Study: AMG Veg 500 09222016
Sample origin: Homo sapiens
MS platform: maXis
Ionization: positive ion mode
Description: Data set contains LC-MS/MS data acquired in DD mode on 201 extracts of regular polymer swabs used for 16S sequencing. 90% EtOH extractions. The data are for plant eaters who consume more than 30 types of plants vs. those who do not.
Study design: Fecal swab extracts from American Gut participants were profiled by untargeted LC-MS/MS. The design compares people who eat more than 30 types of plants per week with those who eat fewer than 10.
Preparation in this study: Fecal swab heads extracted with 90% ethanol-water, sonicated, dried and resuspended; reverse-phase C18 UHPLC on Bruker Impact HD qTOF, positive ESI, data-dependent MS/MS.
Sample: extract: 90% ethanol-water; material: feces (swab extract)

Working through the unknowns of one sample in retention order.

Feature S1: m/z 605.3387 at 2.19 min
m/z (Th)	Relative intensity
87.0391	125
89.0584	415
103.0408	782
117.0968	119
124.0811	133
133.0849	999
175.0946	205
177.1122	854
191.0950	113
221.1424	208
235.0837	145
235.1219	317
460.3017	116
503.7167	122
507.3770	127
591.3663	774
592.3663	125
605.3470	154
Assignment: No formula scored well. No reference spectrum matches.

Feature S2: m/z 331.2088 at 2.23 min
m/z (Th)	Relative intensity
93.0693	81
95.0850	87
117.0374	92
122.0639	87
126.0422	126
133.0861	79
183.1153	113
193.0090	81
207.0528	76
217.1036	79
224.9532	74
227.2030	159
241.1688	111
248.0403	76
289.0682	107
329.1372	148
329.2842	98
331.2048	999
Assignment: Low-mass fragments fit 133.0861 C6H13O3+, 95.0850 C7H11+, 93.0693 C7H9+. Often a marker: 133.0861 (polyethylene glycol unit); isomers are possible. No formula scored well. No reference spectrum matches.

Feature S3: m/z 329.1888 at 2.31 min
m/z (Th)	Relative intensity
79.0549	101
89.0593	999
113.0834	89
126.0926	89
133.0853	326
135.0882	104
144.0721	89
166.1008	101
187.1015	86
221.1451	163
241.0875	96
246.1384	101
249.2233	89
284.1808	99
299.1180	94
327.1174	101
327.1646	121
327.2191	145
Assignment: Low-mass fragments fit 89.0593 C4H9O2+, 79.0549 C6H7+. Often a marker: 89.0593 (polyethylene glycol unit); isomers are possible. No formula scored well. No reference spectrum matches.
